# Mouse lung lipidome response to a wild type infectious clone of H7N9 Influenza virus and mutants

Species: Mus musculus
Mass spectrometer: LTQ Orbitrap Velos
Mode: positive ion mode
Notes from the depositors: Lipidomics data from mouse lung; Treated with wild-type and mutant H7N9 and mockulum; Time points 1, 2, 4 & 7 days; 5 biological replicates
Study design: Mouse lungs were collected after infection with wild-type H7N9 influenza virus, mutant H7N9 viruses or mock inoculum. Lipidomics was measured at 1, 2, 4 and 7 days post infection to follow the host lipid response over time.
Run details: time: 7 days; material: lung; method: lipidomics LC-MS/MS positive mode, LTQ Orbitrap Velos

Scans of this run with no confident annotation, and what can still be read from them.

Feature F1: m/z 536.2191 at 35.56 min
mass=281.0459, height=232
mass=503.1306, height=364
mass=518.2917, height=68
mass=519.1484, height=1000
Likely siloxane background ion. A better scan would help confirm this.

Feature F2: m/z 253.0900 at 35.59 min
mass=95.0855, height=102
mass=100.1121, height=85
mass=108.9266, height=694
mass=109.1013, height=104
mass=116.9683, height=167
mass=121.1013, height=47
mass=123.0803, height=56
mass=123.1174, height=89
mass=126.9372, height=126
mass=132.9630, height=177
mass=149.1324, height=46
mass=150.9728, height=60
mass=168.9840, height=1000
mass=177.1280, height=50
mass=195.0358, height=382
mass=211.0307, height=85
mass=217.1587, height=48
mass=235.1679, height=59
Low-mass fragments fit 123.1174 C9H15+, 109.1013 C8H13+, 95.0855 C7H11+.

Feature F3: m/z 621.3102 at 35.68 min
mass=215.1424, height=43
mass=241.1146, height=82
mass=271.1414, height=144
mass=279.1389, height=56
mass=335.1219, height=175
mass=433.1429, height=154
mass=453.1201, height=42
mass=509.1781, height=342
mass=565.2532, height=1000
Composition C33H51O7P2+; not identified further. A better scan would help confirm this.

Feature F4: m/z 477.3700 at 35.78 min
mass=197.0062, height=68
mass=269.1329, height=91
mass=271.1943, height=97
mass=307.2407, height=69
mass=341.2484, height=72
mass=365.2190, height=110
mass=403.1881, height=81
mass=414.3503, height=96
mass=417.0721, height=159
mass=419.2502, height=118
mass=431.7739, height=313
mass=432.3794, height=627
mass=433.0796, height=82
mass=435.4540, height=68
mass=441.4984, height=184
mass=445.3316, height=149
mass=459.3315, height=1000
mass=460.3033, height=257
Tentative composition C28H49N2O4+. A better scan would help confirm this. Some main peaks are unassigned, so the spectrum may be mixed.

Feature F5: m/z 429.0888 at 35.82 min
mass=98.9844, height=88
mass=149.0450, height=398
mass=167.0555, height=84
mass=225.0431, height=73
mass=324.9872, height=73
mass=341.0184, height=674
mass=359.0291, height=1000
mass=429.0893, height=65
Likely siloxane background ion.

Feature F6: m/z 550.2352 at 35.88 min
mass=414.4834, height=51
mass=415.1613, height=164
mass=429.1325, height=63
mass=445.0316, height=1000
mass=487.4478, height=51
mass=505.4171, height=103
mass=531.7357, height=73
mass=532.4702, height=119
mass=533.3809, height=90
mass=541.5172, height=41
Likely siloxane background ion. A better scan would help confirm this.

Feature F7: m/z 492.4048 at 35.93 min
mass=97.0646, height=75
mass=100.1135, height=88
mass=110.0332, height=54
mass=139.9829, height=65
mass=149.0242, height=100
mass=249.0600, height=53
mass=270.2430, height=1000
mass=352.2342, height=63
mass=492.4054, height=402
Tentative composition C30H54NO4+. A better scan would help confirm this.

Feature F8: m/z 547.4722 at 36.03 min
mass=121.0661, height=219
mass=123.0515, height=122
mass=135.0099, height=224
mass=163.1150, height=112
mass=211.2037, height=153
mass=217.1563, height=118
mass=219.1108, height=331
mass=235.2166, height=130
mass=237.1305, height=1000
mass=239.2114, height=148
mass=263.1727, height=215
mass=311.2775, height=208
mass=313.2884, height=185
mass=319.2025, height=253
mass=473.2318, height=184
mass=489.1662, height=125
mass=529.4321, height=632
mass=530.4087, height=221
Composition C35H63O4+; not identified further. A better scan would help confirm this.

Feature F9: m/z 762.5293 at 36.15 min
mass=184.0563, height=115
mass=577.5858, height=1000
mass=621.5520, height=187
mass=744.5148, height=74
Tentative composition C40H77NO10P+. A better scan would help confirm this. Some main peaks are unassigned, so the spectrum may be mixed.

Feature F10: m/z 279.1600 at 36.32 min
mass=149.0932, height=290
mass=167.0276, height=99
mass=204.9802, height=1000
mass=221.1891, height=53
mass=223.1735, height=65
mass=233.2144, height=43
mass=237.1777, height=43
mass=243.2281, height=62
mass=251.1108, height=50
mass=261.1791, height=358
Tentative composition C16H23O4+. A better scan would help confirm this. Some main peaks are unassigned, so the spectrum may be mixed.

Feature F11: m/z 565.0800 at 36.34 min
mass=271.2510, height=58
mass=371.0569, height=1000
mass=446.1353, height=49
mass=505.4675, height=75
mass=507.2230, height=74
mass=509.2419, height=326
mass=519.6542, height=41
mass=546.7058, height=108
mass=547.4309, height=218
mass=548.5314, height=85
Tentatively dTDP-D-glucose, Cc1cn(C2CC(O)C(COP(=O)(O)OP(=O)(O)OC3OC(CO)C(O)C(O)C3O)O2)c(=O)[nH]c1=O or a related isomer (C16H26N2O16P2, [M+H]+). A better scan would help confirm this.
Possible structures for C16H26N2O16P2 [M+H]+ (probability): 0.37 dTDP-D-glucose, Cc1cn(C2CC(O)C(COP(=O)(O)OP(=O)(O)OC3OC(CO)C(O)C(O)C3O)O2)c(=O)[nH]c1=O | 0.63 not listed

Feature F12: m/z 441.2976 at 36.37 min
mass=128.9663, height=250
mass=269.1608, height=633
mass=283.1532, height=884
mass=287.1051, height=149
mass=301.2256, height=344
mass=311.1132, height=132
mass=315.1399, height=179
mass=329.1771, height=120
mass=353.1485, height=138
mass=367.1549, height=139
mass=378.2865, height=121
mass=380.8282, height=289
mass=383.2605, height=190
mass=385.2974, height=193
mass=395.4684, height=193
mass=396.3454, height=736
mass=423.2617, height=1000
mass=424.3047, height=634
Tentative composition C26H42NaO4+. This ion alone may not settle the call.

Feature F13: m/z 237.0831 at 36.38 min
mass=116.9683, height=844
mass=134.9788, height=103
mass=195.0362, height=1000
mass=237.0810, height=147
Likely calcium adduct ion: CaC8H21O3S+.

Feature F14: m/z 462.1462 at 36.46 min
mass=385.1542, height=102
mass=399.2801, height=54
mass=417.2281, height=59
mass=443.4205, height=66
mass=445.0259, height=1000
Likely siloxane background ion. A better scan would help confirm this.

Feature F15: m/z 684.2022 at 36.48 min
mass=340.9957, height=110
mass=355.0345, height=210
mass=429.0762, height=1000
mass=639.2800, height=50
Likely siloxane background ion. A better scan would help confirm this.
